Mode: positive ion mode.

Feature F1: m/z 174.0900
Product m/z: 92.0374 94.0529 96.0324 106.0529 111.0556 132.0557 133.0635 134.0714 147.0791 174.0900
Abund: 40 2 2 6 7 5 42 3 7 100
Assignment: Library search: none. No confident formula. Losses from the precursor: HCN to 147.0791. Fragments with one fitting formula: 134.0714 C7H8N3+, 132.0557 C7H6N3+. Observed at 11.4 min.

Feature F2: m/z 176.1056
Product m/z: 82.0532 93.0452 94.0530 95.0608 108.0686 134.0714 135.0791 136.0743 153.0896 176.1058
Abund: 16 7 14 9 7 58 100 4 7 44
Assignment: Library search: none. No confident formula. Fragments with one fitting formula: 134.0714 C7H8N3+. Observed at 11.6 min.

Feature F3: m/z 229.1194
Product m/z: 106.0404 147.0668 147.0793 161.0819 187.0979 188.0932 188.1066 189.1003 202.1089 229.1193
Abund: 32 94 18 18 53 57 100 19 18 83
label: [C5H4N3+] [C7H7N4+ loss of C4H6N2] [C8H9N3+•] [C8H9N4+ loss of C3H4N2] [C10H11N4+ loss of CH2N2] [C9H10N5+ loss of C2H3N] [C10H12N4+•] - [C10H12N5+ loss of HCN] [C11H13N6+ (precursor)]
Assignment: Best ion formula, uncertain: C11H13N6+. Observed at 12.1 min.

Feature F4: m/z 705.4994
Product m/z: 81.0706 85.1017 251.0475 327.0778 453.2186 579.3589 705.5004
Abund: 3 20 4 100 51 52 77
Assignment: Best ion formula, uncertain: C45H70O4P+. Observed at 12.0 min.

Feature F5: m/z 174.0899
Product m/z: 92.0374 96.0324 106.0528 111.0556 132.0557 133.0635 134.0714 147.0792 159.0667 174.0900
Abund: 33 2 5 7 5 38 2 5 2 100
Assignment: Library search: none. No confident formula. Losses from the precursor: HCN to 147.0792. Fragments with one fitting formula: 134.0714 C7H8N3+, 132.0557 C7H6N3+. Observed at 11.3 min.

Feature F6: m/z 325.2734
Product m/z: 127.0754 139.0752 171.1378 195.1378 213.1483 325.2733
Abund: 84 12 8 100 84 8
label: [C7H11O2+] [C8H11O2+] [C10H19O2+] [C12H19O2+] [C12H21O3+] [C20H37O3+ (precursor)]
Assignment: C20H37O3+; most likely C20H36O3 as [M+H]+. No structure assigned. Observed at 11.2 min.

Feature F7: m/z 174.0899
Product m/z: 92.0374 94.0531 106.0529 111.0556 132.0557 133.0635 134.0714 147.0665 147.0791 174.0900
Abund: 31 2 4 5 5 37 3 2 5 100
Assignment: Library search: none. No confident formula. Losses from the precursor: HCN to 147.0791. Fragments with one fitting formula: 147.0665 C7H7N4+, 134.0714 C7H8N3+, 132.0557 C7H6N3+. Observed at 11.9 min.

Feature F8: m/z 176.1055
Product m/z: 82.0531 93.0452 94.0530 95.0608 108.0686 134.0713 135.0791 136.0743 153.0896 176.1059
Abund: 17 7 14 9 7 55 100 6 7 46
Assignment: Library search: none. No confident formula. Fragments with one fitting formula: 134.0713 C7H8N3+. Observed at 11.9 min.

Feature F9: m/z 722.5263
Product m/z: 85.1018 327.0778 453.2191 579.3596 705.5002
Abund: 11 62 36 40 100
label: [C6H13+] - [C27H34O4P+] [C36H52O4P+] [C45H70O4P+ loss of NH3]
Assignment: Best ion formula, uncertain: C45H73NO4P+. Observed at 12.1 min.
Possible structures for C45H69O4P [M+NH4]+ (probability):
  20% tris(4-nonylphenyl) phosphate, CCCCCCCCCc1ccc(OP(=O)(Oc2ccc(CCCCCCCCC)cc2)Oc2ccc(CCCCCCCCC)cc2)cc1
  5% tris(2-nonylphenyl) phosphate, CCCCCCCCCc1ccccc1OP(=O)(Oc1ccccc1CCCCCCCCC)Oc1ccccc1CCCCCCCCC
  3% (3-nonylphenyl) bis(4-nonylphenyl) phosphate, CCCCCCCCCc1ccc(OP(=O)(Oc2ccc(CCCCCCCCC)cc2)Oc2cccc(CCCCCCCCC)c2)cc1
  3% CC(C)CCCCCCc1ccc(OP(=O)(Oc2ccc(CCCCCCC(C)C)cc2)Oc2ccc(CCCCCCC(C)C)cc2)cc1 (in silico)
  69% not listed

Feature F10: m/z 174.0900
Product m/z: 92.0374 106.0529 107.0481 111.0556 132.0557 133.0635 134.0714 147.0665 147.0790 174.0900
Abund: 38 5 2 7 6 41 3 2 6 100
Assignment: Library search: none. No confident formula. Losses from the precursor: HCN to 147.0790. Fragments with one fitting formula: 147.0665 C7H7N4+, 134.0714 C7H8N3+, 132.0557 C7H6N3+. Observed at 11.7 min.

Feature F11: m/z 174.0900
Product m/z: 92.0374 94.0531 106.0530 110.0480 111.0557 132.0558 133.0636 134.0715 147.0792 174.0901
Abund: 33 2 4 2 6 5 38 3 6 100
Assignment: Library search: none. No confident formula. Losses from the precursor: HCN to 147.0792. Fragments with one fitting formula: 134.0715 C7H8N3+, 132.0558 C7H6N3+. Observed at 11.6 min.

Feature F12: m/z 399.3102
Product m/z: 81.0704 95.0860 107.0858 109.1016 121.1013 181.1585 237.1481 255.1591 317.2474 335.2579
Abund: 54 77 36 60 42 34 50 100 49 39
label: [C6H9+] [C7H11+] [C8H11+] [C8H13+] - [C12H21O+] - [C14H23O4+] [C21H33O2+ loss of C2H10O3] [C21H35O3+ loss of C2H8O2]
Assignment: C23H43O5+; most likely C23H42O5 as [M+H]+. No structure assigned. Observed at 11.2 min.

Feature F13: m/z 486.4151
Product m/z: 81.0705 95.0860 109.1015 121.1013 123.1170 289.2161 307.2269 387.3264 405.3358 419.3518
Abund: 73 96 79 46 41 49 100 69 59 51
label: [C6H9+] [C7H11+] [C8H13+] - [C9H15+] - - [C26H43O2+ loss of C2H13NO3] - [C27H47O3+ loss of CH9NO2]
Assignment: C28H56NO5+; most likely C28H52O5 as [M+NH4]+. No structure assigned. Observed at 11.8 min.

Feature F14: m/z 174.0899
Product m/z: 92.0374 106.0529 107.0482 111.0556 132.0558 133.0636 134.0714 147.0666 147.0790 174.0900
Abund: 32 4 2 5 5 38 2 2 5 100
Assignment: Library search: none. No confident formula. Losses from the precursor: HCN to 147.0790. Fragments with one fitting formula: 147.0666 C7H7N4+, 134.0714 C7H8N3+, 132.0558 C7H6N3+. Observed at 12.2 min.

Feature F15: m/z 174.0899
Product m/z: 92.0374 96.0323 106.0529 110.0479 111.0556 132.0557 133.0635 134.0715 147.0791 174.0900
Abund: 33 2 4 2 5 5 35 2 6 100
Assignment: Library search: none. No confident formula. Losses from the precursor: HCN to 147.0791. Fragments with one fitting formula: 134.0715 C7H8N3+, 132.0557 C7H6N3+. Observed at 12.1 min.

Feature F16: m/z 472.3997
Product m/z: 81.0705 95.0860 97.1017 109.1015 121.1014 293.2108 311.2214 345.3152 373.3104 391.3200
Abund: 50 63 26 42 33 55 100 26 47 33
label: [C6H9+] [C7H11+] [C7H13+] [C8H13+] - - - [C24H41O+] [C25H41O2+ loss of C2H13NO3] -
Assignment: C27H54NO5+; most likely C27H50O5 as [M+NH4]+. No structure assigned. Observed at 11.8 min.

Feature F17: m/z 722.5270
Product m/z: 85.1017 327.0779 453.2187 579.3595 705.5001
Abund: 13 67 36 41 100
label: [C6H13+] [C18H16O4P+] [C27H34O4P+] [C36H52O4P+] [C45H70O4P+ loss of NH3]
Assignment: Best ion formula, uncertain: C45H73NO4P+. Observed at 12.3 min.
Possible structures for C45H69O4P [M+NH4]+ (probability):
  20% tris(4-nonylphenyl) phosphate, CCCCCCCCCc1ccc(OP(=O)(Oc2ccc(CCCCCCCCC)cc2)Oc2ccc(CCCCCCCCC)cc2)cc1
  5% tris(2-nonylphenyl) phosphate, CCCCCCCCCc1ccccc1OP(=O)(Oc1ccccc1CCCCCCCCC)Oc1ccccc1CCCCCCCCC
  3% (3-nonylphenyl) bis(4-nonylphenyl) phosphate, CCCCCCCCCc1ccc(OP(=O)(Oc2ccc(CCCCCCCCC)cc2)Oc2cccc(CCCCCCCCC)c2)cc1
  3% CC(C)CCCCCCc1ccc(OP(=O)(Oc2ccc(CCCCCCC(C)C)cc2)Oc2ccc(CCCCCCC(C)C)cc2)cc1 (in silico)
  69% not listed

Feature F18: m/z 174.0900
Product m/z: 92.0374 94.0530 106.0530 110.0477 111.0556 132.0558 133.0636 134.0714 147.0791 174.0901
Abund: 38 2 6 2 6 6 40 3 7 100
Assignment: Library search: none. No confident formula. Losses from the precursor: HCN to 147.0791. Fragments with one fitting formula: 134.0714 C7H8N3+, 132.0558 C7H6N3+. Observed at 11.5 min.

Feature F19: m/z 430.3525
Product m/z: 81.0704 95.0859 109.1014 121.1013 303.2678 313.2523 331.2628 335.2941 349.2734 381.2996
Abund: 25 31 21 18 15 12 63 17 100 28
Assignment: C24H48NO5+; most likely C24H44O5 as [M+NH4]+. No structure assigned. Observed at 11.2 min.

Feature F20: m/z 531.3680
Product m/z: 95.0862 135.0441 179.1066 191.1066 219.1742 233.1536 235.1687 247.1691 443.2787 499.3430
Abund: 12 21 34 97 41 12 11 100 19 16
label: [C7H11+] [C8H7O2+] [C11H15O2+] [C12H15O2+] [C15H23O+] [C15H21O2+] - [C16H23O2+] - [C31H47O5+ loss of CH4O]
Assignment: C32H51O6+; most likely C32H50O6 as [M+H]+. No structure assigned. Observed at 11.2 min.

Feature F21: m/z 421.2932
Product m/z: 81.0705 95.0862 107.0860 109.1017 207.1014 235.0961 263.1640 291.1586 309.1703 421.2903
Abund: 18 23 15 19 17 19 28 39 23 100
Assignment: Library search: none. No confident formula. Fragments with one fitting formula: 109.1017 C8H13+, 107.0860 C8H11+, 95.0862 C7H11+, 81.0705 C6H9+. Observed at 11.3 min.

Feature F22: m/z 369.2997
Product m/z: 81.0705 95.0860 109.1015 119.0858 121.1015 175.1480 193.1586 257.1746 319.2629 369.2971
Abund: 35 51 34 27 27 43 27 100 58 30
label: [C6H9+] [C7H11+] [C8H13+] [C9H11+] - [C13H19+] [C13H21O+] [C14H25O4+] - [C22H41O4+ (precursor)]
Assignment: C22H41O4+; most likely C22H40O4 as [M+H]+. No structure assigned. Class: Fatty Acyls. Observed at 11.2 min.

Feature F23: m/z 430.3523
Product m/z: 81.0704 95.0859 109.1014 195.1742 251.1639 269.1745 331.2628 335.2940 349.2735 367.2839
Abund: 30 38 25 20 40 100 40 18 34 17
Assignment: C24H48NO5+; most likely C24H44O5 as [M+NH4]+. No structure assigned. Observed at 11.3 min.

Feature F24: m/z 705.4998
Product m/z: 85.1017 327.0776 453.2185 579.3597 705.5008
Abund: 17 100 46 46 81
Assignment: Best ion formula, uncertain: C45H70O4P+. Observed at 12.2 min.

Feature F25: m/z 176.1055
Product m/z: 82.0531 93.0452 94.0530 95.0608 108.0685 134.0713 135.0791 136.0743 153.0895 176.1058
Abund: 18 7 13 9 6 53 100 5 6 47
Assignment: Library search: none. No confident formula. Fragments with one fitting formula: 134.0713 C7H8N3+. Observed at 12.2 min.

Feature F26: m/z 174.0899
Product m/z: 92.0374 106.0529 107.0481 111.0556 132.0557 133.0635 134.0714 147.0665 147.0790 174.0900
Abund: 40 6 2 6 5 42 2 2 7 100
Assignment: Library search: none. No confident formula. Losses from the precursor: HCN to 147.0790. Fragments with one fitting formula: 134.0714 C7H8N3+, 132.0557 C7H6N3+. Observed at 11.8 min.

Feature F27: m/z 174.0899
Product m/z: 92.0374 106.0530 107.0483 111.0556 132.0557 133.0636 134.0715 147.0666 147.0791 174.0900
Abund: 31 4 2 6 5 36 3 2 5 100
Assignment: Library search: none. No confident formula. Losses from the precursor: HCN to 147.0791. Fragments with one fitting formula: 147.0666 C7H7N4+, 134.0715 C7H8N3+, 132.0557 C7H6N3+. Observed at 12.3 min.

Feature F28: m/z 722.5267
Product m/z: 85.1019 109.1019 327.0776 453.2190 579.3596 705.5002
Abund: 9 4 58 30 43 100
label: [C6H13+] - - [C27H34O4P+] [C36H52O4P+] [C45H70O4P+ loss of NH3]
Assignment: Best ion formula, uncertain: C45H73NO4P+. Observed at 12.0 min.
Possible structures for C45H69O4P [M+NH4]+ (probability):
  20% tris(4-nonylphenyl) phosphate, CCCCCCCCCc1ccc(OP(=O)(Oc2ccc(CCCCCCCCC)cc2)Oc2ccc(CCCCCCCCC)cc2)cc1
  5% tris(2-nonylphenyl) phosphate, CCCCCCCCCc1ccccc1OP(=O)(Oc1ccccc1CCCCCCCCC)Oc1ccccc1CCCCCCCCC
  3% (3-nonylphenyl) bis(4-nonylphenyl) phosphate, CCCCCCCCCc1ccc(OP(=O)(Oc2ccc(CCCCCCCCC)cc2)Oc2cccc(CCCCCCCCC)c2)cc1
  3% CC(C)CCCCCCc1ccc(OP(=O)(Oc2ccc(CCCCCCC(C)C)cc2)Oc2ccc(CCCCCCC(C)C)cc2)cc1 (in silico)
  69% not listed

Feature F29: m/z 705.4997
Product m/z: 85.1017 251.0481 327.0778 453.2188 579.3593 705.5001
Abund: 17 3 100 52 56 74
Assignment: Best ion formula, uncertain: C45H70O4P+. Observed at 12.1 min.

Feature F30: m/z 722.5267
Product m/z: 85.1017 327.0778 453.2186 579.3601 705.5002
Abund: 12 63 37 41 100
label: [C6H13+] - - [C36H52O4P+] [C45H70O4P+ loss of NH3]
Assignment: Best ion formula, uncertain: C45H73NO4P+. Observed at 12.2 min.
Possible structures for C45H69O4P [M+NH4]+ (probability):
  20% tris(4-nonylphenyl) phosphate, CCCCCCCCCc1ccc(OP(=O)(Oc2ccc(CCCCCCCCC)cc2)Oc2ccc(CCCCCCCCC)cc2)cc1
  5% tris(2-nonylphenyl) phosphate, CCCCCCCCCc1ccccc1OP(=O)(Oc1ccccc1CCCCCCCCC)Oc1ccccc1CCCCCCCCC
  3% (3-nonylphenyl) bis(4-nonylphenyl) phosphate, CCCCCCCCCc1ccc(OP(=O)(Oc2ccc(CCCCCCCCC)cc2)Oc2cccc(CCCCCCCCC)c2)cc1
  3% CC(C)CCCCCCc1ccc(OP(=O)(Oc2ccc(CCCCCCC(C)C)cc2)Oc2ccc(CCCCCCC(C)C)cc2)cc1 (in silico)
  69% not listed

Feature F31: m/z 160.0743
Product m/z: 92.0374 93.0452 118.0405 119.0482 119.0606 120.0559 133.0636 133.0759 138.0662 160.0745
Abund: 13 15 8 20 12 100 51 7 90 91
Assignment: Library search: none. No confident formula. Losses from the precursor: HCN to 133.0636. Fragments with one fitting formula: 120.0559 C6H6N3+, 119.0606 C7H7N2+, 118.0405 C6H4N3+, 93.0452 C5H5N2+. Observed at 12.3 min.

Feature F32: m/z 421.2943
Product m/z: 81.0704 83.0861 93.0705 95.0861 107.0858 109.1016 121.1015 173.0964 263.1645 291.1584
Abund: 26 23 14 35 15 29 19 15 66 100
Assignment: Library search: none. No confident formula. Fragments with one fitting formula: 109.1016 C8H13+, 107.0858 C8H11+, 95.0861 C7H11+, 93.0705 C7H9+, 83.0861 C6H11+, 81.0704 C6H9+. Observed at 11.3 min.

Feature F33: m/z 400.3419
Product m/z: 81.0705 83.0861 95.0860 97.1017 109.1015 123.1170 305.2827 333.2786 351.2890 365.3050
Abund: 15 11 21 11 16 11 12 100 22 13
label: [C6H9+] [C6H11+] [C7H11+] [C7H13+] [C8H13+] [C9H15+] - [C22H37O2+ loss of CH9NO2] - [C23H41O3+ loss of H2O + NH3]
Assignment: Tentatively the lipid FA 22:2;O2 methyl ester (C23H42O4, [M+NH4]+). Observed at 11.2 min.

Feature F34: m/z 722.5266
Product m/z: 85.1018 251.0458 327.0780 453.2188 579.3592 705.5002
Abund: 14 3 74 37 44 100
label: [C6H13+] - [C18H16O4P+] [C27H34O4P+] - [C45H70O4P+ loss of NH3]
Assignment: Best ion formula, uncertain: C45H73NO4P+. Observed at 11.8 min.
Possible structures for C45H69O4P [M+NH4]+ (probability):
  20% tris(4-nonylphenyl) phosphate, CCCCCCCCCc1ccc(OP(=O)(Oc2ccc(CCCCCCCCC)cc2)Oc2ccc(CCCCCCCCC)cc2)cc1
  5% tris(2-nonylphenyl) phosphate, CCCCCCCCCc1ccccc1OP(=O)(Oc1ccccc1CCCCCCCCC)Oc1ccccc1CCCCCCCCC
  3% (3-nonylphenyl) bis(4-nonylphenyl) phosphate, CCCCCCCCCc1ccc(OP(=O)(Oc2ccc(CCCCCCCCC)cc2)Oc2cccc(CCCCCCCCC)c2)cc1
  3% CC(C)CCCCCCc1ccc(OP(=O)(Oc2ccc(CCCCCCC(C)C)cc2)Oc2ccc(CCCCCCC(C)C)cc2)cc1 (in silico)
  69% not listed

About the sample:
Source given for the study: environmental samples
Mass spectrometer: Q Exactive
Study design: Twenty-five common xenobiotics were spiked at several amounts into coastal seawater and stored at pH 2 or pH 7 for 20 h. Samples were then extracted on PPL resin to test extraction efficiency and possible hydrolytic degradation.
Setting: coastal seawater pier
Storage ph: 2
Time: 20 h
Dose: 10 ng
Treatment: xenobiotic mix spike
Material: seawater extracted on PPL resin
Title: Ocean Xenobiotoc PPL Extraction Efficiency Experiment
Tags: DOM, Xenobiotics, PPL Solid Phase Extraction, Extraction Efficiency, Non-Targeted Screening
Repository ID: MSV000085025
